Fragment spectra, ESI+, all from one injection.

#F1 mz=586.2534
strong (>30%): 70.0654 [C4H8N+] 72.0810 [C4H10N+] 102.0549 [C4H8NO2+] 150.0583 [C5H12NO2S+] 183.1127 [C9H15N2O2+] 209.0920 [C10H13N2O3+] 338.1341 [C15H20N3O6+]
medium (5-30%): 84.0444 [C4H6NO+] 86.0965 [C5H12N+] 104.0528 [C4H10NS+] 133.0317 [C5H9O2S+] 181.0970 [C9H13N2O2+] 201.1232 [C9H17N2O3+] 229.1179 [C10H17N2O4+] 249.1265 310.1387 409.2077 [C19H29N4O6+] 437.2029 [C20H29N4O7+]
weak (<5%): 129.1020 [C6H13N2O+] 155.1178 [C8H15N2O+] 211.1053 339.1370
Identity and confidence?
Ion formula probably C25H40N5O9S+. It comes off at 2.8 min.
Possible structures for C25H39N5O9S [M+H]+ (probability): CSCCC(NC(=O)C(NC(=O)C(CCC(=O)O)NC(=O)C1CCCN1C(=O)C1CCC(=O)N1)C(C)C)C(=O)O (in silico), p=0.10 | other, p=0.90

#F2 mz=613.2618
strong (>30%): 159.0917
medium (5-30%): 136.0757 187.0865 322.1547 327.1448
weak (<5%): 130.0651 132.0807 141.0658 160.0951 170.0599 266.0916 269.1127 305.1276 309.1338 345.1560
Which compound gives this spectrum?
By mass alone: 159.0917 C10H11N2+, 136.0757 C8H10NO+. No confident formula. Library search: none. It comes off at 2.6 min.

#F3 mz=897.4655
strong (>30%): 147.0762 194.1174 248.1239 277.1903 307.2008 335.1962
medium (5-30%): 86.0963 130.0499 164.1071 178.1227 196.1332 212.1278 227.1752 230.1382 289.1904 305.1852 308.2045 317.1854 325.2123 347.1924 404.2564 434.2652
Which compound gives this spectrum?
By mass alone: 164.1071 C10H14NO+, 147.0762 C5H11N2O3+, 130.0499 C5H8NO3+, 86.0963 C5H12N+. No confident formula. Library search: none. It comes off at 2.3 min.

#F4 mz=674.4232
strong (>30%): 70.0654 [C4H8N+] 169.0971 [C8H13N2O2+] 211.1440 [C11H19N2O2+] 268.1651 [C13H22N3O3+] 282.1806 [C14H24N3O3+]
medium (5-30%): 72.0810 [C4H10N+] 84.0808 [C5H10N+] 86.0964 [C5H12N+] 120.0807 [C8H10N+] 129.1021 [C6H13N2O+] 130.0862 [C6H12NO2+] 141.1021 [C7H13N2O+] 147.1127 [C6H15N2O2+] 183.1491 [C10H19N2O+] 219.1492 [C13H19N2O+] 240.1704 [C12H22N3O2+] 264.1701 [C14H22N3O2+] 294.1806 [C15H24N3O3+] 353.2546 381.2496 [C19H33N4O4+] 393.2495 [C20H33N4O4+] 674.4234 [C34H56N7O7+ precursor]
Best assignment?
[M+H]+ of C34H55N7O7; a weak lead is CCC(C)C(N)C(=O)N1CCCC1C(=O)NC(C)C(=O)NC(C(=O)NC(Cc1ccccc1)C(=O)NC(CCCCN)C(=O)O)C(C)C or something close to it. It comes off at 2.8 min.
Possible structures for C34H55N7O7 [M+H]+ (probability): CCC(C)C(N)C(=O)N1CCCC1C(=O)NC(C)C(=O)NC(C(=O)NC(Cc1ccccc1)C(=O)NC(CCCCN)C(=O)O)C(C)C, p=0.61 | other, p=0.39

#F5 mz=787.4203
strong (>30%): 70.0654 [C4H8N+] 86.0965 [C5H12N+] 171.1127 [C8H15N2O2+] 181.0971 [C9H13N2O2+] 199.1077 [C9H15N2O3+] 231.0974 [C9H15N2O5+] 444.2447
medium (5-30%): 74.0602 [C3H8NO+] 133.0608 [C4H9N2O3+] 187.1441 [C9H19N2O2+] 197.1279 [C10H17N2O2+] 203.1026 [C8H15N2O4+] 215.1391 [C10H19N2O3+] 216.0978 [C8H14N3O4+] 217.0820 [C8H13N2O5+] 243.1337 [C11H19N2O4+] 246.1449 [C10H20N3O4+] 294.1803 [C15H24N3O3+] 312.1908 [C15H26N3O4+] 426.2366 427.2202 545.2939
Best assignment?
Ion C34H59N8O13+, likely [M+H]+ of C34H58N8O13; structure open. It comes off at 2.7 min.

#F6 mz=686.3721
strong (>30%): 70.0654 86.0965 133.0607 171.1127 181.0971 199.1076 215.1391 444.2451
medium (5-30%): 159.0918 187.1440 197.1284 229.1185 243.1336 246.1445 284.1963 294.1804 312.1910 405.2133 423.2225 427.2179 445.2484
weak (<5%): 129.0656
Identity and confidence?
By mass alone: 171.1127 C8H15N2O2+, 159.0918 C10H11N2+, 86.0965 C5H12N+, 70.0654 C4H8N+. No confident formula. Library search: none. It comes off at 2.7 min.

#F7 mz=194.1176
strong (>30%): 135.0440 [C8H7O2+] 194.1174 [C11H16NO2+ precursor]
medium (5-30%): 58.0656 [C3H8N+]
weak (<5%): 59.0495 89.0598 107.0490 120.0806 136.0473 138.0662 141.9701 170.9733
Annotation?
Tentatively (4-carboxyphenyl)methyl-trimethylazanium, C[N+](C)(C)Cc1ccc(C(=O)O)cc1 (C11H16NO2, [M]+). It comes off at 2.4 min.
Possible structures for C11H16NO2 [M]+ (probability): (4-carboxyphenyl)methyl-trimethylazanium, C[N+](C)(C)Cc1ccc(C(=O)O)cc1, p=0.57 | (3-carboxyphenyl)methyl-trimethylazanium, C[N+](C)(C)Cc1cccc(C(=O)O)c1, p=0.06 | other, p=0.37

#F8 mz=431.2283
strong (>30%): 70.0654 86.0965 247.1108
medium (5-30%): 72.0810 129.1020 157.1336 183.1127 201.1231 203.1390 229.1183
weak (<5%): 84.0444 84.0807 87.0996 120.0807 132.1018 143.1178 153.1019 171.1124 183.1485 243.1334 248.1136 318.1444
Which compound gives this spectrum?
By mass alone: 157.1336 C8H17N2O+, 129.1020 C6H13N2O+, 86.0965 C5H12N+, 72.0810 C4H10N+, 70.0654 C4H8N+. Formula candidates: C22H31N4O5+ 0.17; C19H33N6NaO2P+ 0.12. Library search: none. It comes off at 2.5 min.

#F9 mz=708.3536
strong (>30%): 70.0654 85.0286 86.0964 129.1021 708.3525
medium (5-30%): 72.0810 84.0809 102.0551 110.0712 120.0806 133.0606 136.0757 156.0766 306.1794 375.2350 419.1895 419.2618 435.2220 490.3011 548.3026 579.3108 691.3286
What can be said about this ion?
Losses from the precursor: NH3 to 691.3286. By mass alone: 156.0766 C6H10N3O2+, 136.0757 C8H10NO+, 129.1021 C6H13N2O+, 120.0806 C8H10N+, 110.0712 C5H8N3+, 102.0551 C4H8NO2+, 86.0964 C5H12N+, 85.0286 C4H5O2+, 84.0809 C5H10N+, 72.0810 C4H10N+, 70.0654 C4H8N+. Formula candidates: C31H54N3O15+ 0.44. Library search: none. It comes off at 2.7 min.

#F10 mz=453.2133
strong (>30%): 225.1210 [C9H18N2NaO3+] 322.1734 [C14H25N3NaO4+] 453.2141 [C19H34N4NaO5S+ precursor]
medium (5-30%): 70.0654 [C4H8N+] 86.0965 [C5H12N+] 120.0807 [C8H10N+] 129.1022 [C6H13N2O+] 138.0526 [C5H9NNaO2+] 323.1763
weak (<5%): 60.0448 72.0810 [C4H10N+] 74.0602 84.0444 [C4H6NO+] 84.0808 [C5H10N+] 102.0549 136.0755 159.0917 164.0682 172.0404 [C5H11NNaO2S+] 173.1289 188.0704 269.0926
Which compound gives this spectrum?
[M+Na]+ of C19H34N4O5S; a weak lead is CSCCC(NC(=O)C1CCCN1C(=O)C(CC(C)C)NC(=O)C(C)N)C(=O)O or something close to it. Likely class: Polypeptides. This ion alone may not settle the call. It comes off at 2.6 min.

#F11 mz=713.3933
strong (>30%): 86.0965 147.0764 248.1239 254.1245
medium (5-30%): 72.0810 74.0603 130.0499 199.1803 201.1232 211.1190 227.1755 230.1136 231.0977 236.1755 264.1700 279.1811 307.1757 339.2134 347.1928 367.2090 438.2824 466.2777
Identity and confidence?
By mass alone: 147.0764 C5H11N2O3+, 130.0499 C5H8NO3+, 86.0965 C5H12N+, 74.0603 C3H8NO+, 72.0810 C4H10N+. No confident formula. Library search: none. It comes off at 2.8 min.

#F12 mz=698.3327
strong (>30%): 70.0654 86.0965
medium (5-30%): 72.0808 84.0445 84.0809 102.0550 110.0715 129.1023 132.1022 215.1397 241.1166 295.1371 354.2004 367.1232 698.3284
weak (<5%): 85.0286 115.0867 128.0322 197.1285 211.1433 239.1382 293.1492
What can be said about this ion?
By mass alone: 132.1022 C6H14NO2+, 129.1023 C6H13N2O+, 110.0715 C5H8N3+, 102.0550 C4H8NO2+, 86.0965 C5H12N+, 84.0809 C5H10N+, 84.0445 C4H6NO+, 72.0808 C4H10N+, 70.0654 C4H8N+. No confident formula. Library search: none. It comes off at 2.8 min.

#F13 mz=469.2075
strong (>30%): 129.0658 [C5H9N2O2+] 132.0807 [C9H10N+] 159.0917 [C10H11N2+] 187.0865 [C11H11N2O+] 260.1390 [C14H18N3O2+] 288.1336 [C15H18N3O3+]
medium (5-30%): 70.0654 [C4H8N+] 74.0602 [C3H8NO+] 84.0445 [C4H6NO+] 85.0397 [C3H5N2O+] 86.0964 [C5H12N+] 101.0709 [C4H9N2O+] 130.0647 [C9H8N+] 136.0757 [C8H10NO+] 143.0814 [C6H11N2O2+] 144.0807 [C10H10N+] 158.0841 170.0601 [C11H8NO+] 197.1071 [C13H13N2+] 243.1125 [C14H15N2O2+] 261.1423 289.1368
What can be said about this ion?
[M+H]+ of C24H28N4O6; a weak lead is CC(O)C(N)C(=O)NC(Cc1c[nH]c2ccccc12)C(=O)NC(Cc1ccc(O)cc1)C(=O)O or something close to it. Likely class: Polypeptides. It comes off at 2.8 min.
Possible structures for C24H28N4O6 [M+H]+ (probability): CC(O)C(N)C(=O)NC(Cc1c[nH]c2ccccc12)C(=O)NC(Cc1ccc(O)cc1)C(=O)O, p=0.68 | other, p=0.32

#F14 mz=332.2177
strong (>30%): 72.0810 [C4H10N+] 74.0602 [C3H8NO+] 86.0965 [C5H12N+] 128.1069 [C7H14NO+] 173.1284 [C8H17N2O2+] 201.1232 [C9H17N2O3+] 233.1494 [C10H21N2O4+]
medium (5-30%): 70.0654 [C4H8N+] 84.0808 [C5H10N+] 110.0712 [C5H8N3+] 120.0805 [C8H10N+] 129.1022 [C6H13N2O+] 132.1019 [C6H14NO2+] 138.0915 [C8H12NO+] 149.0597 [C9H9O2+] 155.1176 [C8H15N2O+] 156.0768 [C6H10N3O2+] 183.1131 [C9H15N2O2+] 183.1491 [C10H19N2O+] 187.1441 [C9H19N2O2+] 215.1388 [C10H19N2O3+] 314.2065 [C15H28N3O4+]
Which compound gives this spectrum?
Ion C15H30N3O5+, likely [M+H]+ of C15H29N3O5; structure open. Likely class: Polypeptides. It comes off at 2.3 min.
Possible structures for C15H29N3O5 [M+H]+ (probability): Leu-Thr-Val, CC(C)CC(N)C(=O)NC(C(=O)NC(C(=O)O)C(C)C)C(C)O, p=0.07 | Val-Thr-Leu, CC(C)CC(NC(=O)C(NC(=O)C(N)C(C)C)C(C)O)C(=O)O, p=0.07 | other, p=0.86

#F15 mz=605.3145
strong (>30%): 86.0965 [C5H12N+] 201.1232 [C9H17N2O3+] 256.0927 [C10H14N3O5+] 274.1028 [C10H16N3O6+]
medium (5-30%): 60.0448 [C2H6NO+] 70.0654 [C4H8N+] 72.0810 [C4H10N+] 84.0807 [C5H10N+] 88.0393 [C3H6NO2+] 102.0548 [C4H8NO2+] 120.0808 [C8H10N+] 129.1023 [C6H13N2O+] 131.0816 [C5H11N2O2+] 132.1016 [C6H14NO2+] 136.0756 [C8H10NO+] 141.0659 [C6H9N2O2+] 159.0767 [C6H11N2O3+] 173.1284 [C8H17N2O2+] 219.1334 [C9H19N2O4+] 229.1182 [C10H17N2O4+] 359.1925 387.1872
Which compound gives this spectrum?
[M+H]+ of C25H44N6O11; a weak lead is CCC(C)C(NC(=O)C(CC(=O)O)NC(=O)C(CO)NC(=O)C(C)N)C(=O)NC(CO)C(=O)NC(CC(C)C)C(=O)O or something close to it. It comes off at 2.8 min.
Possible structures for C25H44N6O11 [M+H]+ (probability): CCC(C)C(NC(=O)C(CC(=O)O)NC(=O)C(CO)NC(=O)C(C)N)C(=O)NC(CO)C(=O)NC(CC(C)C)C(=O)O, p=0.17 | CCC(C)C(NC(=O)C(CO)NC(=O)C(NC(=O)C(CC(=O)O)NC(=O)C(CO)NC(=O)C(C)N)C(C)CC)C(=O)O (in silico), p=0.03 | other, p=0.80

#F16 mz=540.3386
strong (>30%): 70.0654 [C4H8N+] 86.0965 [C5H12N+] 183.1492 [C10H19N2O+] 211.1440 [C11H19N2O2+] 427.2548 [C20H35N4O6+]
medium (5-30%): 98.0600 [C5H8NO+] 126.0549 [C6H8NO2+] 308.1964 [C16H26N3O3+] 312.1916 [C15H26N3O4+] 330.2021 [C15H28N3O5+] 540.3395 [C26H46N5O7+ precursor]
weak (<5%): 72.0810 84.0444 84.0809 110.0714 129.1020 [C6H13N2O+] 195.1129 215.1388 233.1495 393.2883 421.2811 [C22H37N4O4+] 428.2591
Which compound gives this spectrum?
[M+H]+ of C26H45N5O7; a weak lead is CCC(C)C(N)C(=O)N1CCCC1C(=O)N1CCCC1C(=O)NC(CC(C)C)C(=O)NC(C(=O)O)C(C)O or something close to it. Likely class: Polypeptides. It comes off at 2.8 min.
Possible structures for C26H45N5O7 [M+H]+ (probability): CCC(C)C(N)C(=O)N1CCCC1C(=O)N1CCCC1C(=O)NC(CC(C)C)C(=O)NC(C(=O)O)C(C)O, p=0.28 | CCC(C)C(N)C(=O)N1CCCC1C(=O)N1CCCC1C(=O)NC(C(=O)NC(C(=O)O)C(C)O)C(C)CC (in silico), p=0.03 | CC(C)CC(N)C(=O)N1CCCC1C(=O)N1CCCC1C(=O)NC(CC(C)C)C(=O)NC(C(=O)O)C(C)O (in silico), p=0.03 | other, p=0.66

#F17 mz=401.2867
strong (>30%): 86.0964 [C5H12N+] 288.2023 [C12H26N5O3+] 401.2869 [C18H37N6O4+ precursor]
medium (5-30%): 70.0653 [C4H8N+] 115.0864 [C5H11N2O+] 156.1131 [C7H14N3O+] 175.1188 [C6H15N4O2+] 229.1546 [C11H21N2O3+] 253.1655 [C12H21N4O2+] 270.1920 [C12H24N5O2+] 271.1755 [C12H23N4O3+] 289.2051
weak (<5%): 60.0560 72.0810 112.0868 [C5H10N3+] 113.0708 [C5H9N2O+] 131.1176 158.0923 [C6H12N3O2+] 185.1032 [C7H13N4O2+] 211.1439 228.1704 384.2596
Annotation?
[M+H]+ of C18H36N6O4; a weak lead is Ile-Arg-Leu, CCC(C)C(N)C(=O)NC(CCCN=C(N)N)C(=O)NC(CC(C)C)C(=O)O or something close to it. Likely class: Polypeptides. It comes off at 2.3 min.

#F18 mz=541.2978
strong (>30%): 72.0810 [C4H10N+] 86.0965 [C5H12N+] 130.0499 [C5H8NO3+] 147.0764 [C5H11N2O3+] 246.1447 [C10H20N3O4+]
medium (5-30%): 70.0654 [C4H8N+] 84.0444 [C4H6NO+] 84.0808 [C5H10N+] 129.1020 [C6H13N2O+] 185.1648 [C10H21N2O+] 229.1177 [C10H17N2O4+] 268.1651 [C13H22N3O3+] 296.1599 [C14H22N3O4+] 367.2341 395.2290 [C19H31N4O5+]
weak (<5%): 55.0548 [C4H7+] 101.0707 [C4H9N2O+] 110.0714 136.0758 155.0815 183.1494 247.1486
What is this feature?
Ion C24H41N6O8+, likely [M+H]+ of C24H40N6O8; structure open. It comes off at 2.5 min.

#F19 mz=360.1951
strong (>30%): 70.0654 [C4H8N+] 247.1109 [C10H19N2O3S+]
medium (5-30%): 72.0810 [C4H10N+] 86.0964 [C5H12N+] 150.0583 [C5H12NO2S+] 183.1491 [C10H19N2O+] 211.1440 [C11H19N2O2+] 248.1138 360.1951 [C16H30N3O4S+ precursor]
weak (<5%): 71.0686 85.0284 98.0600 104.0527 201.1232
Which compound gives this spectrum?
[M+H]+ of C16H29N3O4S; a weak lead is Ile-Pro-Met, CCC(C)C(N)C(=O)N1CCCC1C(=O)NC(CCSC)C(=O)O or something close to it. It comes off at 2.4 min.

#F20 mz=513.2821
strong (>30%): 70.0654 [C4H8N+] 86.0965 [C5H12N+] 110.0713 [C5H8N3+] 166.0611 [C7H8N3O2+] 234.1236 [C12H16N3O2+] 251.1501 [C12H19N4O2+] 263.1387 [C14H19N2O3+]
medium (5-30%): 72.0810 [C4H10N+] 84.0808 [C5H10N+] 129.1023 [C6H13N2O+] 136.0755 [C8H10NO+] 178.1339 [C10H16N3+] 223.1557 [C11H19N4O+] 235.1194 [C11H15N4O2+]
weak (<5%): 120.0807 [C8H10N+] 138.0665 [C6H8N3O+] 190.1342 [C11H16N3+] 252.1533 264.1422 364.1770 400.1979 513.2807 [C26H37N6O5+ precursor]
Which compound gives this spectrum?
[M+H]+ of C26H36N6O5; a weak lead is Angiotensin I/II (5-8), CCC(C)C(N)C(=O)NC(Cc1cnc[nH]1)C(=O)N1CCCC1C(=O)NC(Cc1ccccc1)C(=O)O or something close to it. It comes off at 2.5 min.
Possible structures for C26H36N6O5 [M+H]+ (probability): Angiotensin I/II (5-8), CCC(C)C(N)C(=O)NC(Cc1cnc[nH]1)C(=O)N1CCCC1C(=O)NC(Cc1ccccc1)C(=O)O, p=0.53 | CC(C)CC(N)C(=O)NC(Cc1cnc[nH]1)C(=O)N1CCCC1C(=O)NC(Cc1ccccc1)C(=O)O (in silico), p=0.05 | other, p=0.42

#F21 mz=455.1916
strong (>30%): 130.0650 [C9H8N+] 136.0756 [C8H10NO+] 159.0916 [C10H11N2+] 170.0599 [C11H8NO+] 260.1065 [C18H14NO+] 305.1277 [C19H17N2O2+] 322.1544 [C19H20N3O2+]
medium (5-30%): 70.0654 [C4H8N+] 84.0807 [C5H10N+] 86.0964 [C5H12N+] 129.1020 [C6H13N2O+] 132.0807 [C9H10N+] 144.0808 [C10H10N+] 156.0808 [C11H10N+] 187.0864 [C11H11N2O+] 248.1064 [C17H14NO+] 250.1221 [C17H16NO+] 269.1126 [C12H17N2O5+] 277.1332 [C18H17N2O+] 333.1220 [C20H17N2O3+] 350.1492 [C20H20N3O3+] 438.1645 [C23H24N3O6+]
What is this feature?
[M+H]+ of C23H26N4O6; a weak lead is NC(Cc1c[nH]c2ccccc12)C(=O)NC(Cc1ccc(O)cc1)C(=O)NC(CO)C(=O)O or something close to it. Likely class: Polypeptides. It comes off at 2.3 min.
Possible structures for C23H26N4O6 [M+H]+ (probability): NC(Cc1c[nH]c2ccccc12)C(=O)NC(Cc1ccc(O)cc1)C(=O)NC(CO)C(=O)O, p=0.70 | other, p=0.30

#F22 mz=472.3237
strong (>30%): 70.0654 [C4H8N+] 86.0965 [C5H12N+] 157.1336 [C8H17N2O+] 359.2402 [C15H31N6O4+] 472.3236 [C21H42N7O5+ precursor]
medium (5-30%): 72.0810 [C4H10N+] 84.0808 [C5H10N+] 112.0868 [C5H10N3+] 115.0865 [C5H11N2O+] 129.1021 [C6H13N2O+] 175.1189 [C6H15N4O2+] 185.1284 [C9H17N2O2+] 229.1539 [C11H21N2O3+] 271.1761 [C12H23N4O3+] 324.2032 [C15H26N5O3+]
weak (<5%): 116.0706 [C5H10NO2+] 147.0766 [C5H11N2O3+] 158.0925 [C6H12N3O2+] 228.1703 [C11H22N3O2+] 253.1644 341.2266 360.2416
Annotation?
Ion C21H42N7O5+, likely [M+H]+ of C21H41N7O5; structure open. Likely class: Polypeptides. It comes off at 2.5 min.

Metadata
Species named by the depositors: Homo sapiens
Instrument: Q Exactive
Preparation in this study: Thermo Q Exactive, C18 reversed-phase UHPLC, positive polarity data-dependent LC-MS/MS.
Run details: material: baby formula; method: C18 RP-UHPLC, positive mode, Q Exactive; product: Abbott Total Comfort
Dataset: FOOD Project - Baby Formula
Tags: metabolomics, gnps, food, baby formula
